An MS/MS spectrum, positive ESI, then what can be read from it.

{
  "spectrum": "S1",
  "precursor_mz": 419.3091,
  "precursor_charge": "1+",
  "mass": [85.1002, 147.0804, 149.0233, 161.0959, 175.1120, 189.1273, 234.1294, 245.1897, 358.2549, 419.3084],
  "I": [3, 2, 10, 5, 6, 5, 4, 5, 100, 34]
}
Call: Tentative formulas, best first: C25H43N2OS+ (score 0.19, explains 76%). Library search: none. Observed at 290 s.

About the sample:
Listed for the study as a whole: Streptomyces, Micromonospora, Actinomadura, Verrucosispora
Instrument: Q Exactive
Material: bacterial culture crude extract
Extract: ethyl acetate
Strain: PTE-010
Time: 7 days
Medium: medium A1
Method: Q Exactive, C18, positive mode
Data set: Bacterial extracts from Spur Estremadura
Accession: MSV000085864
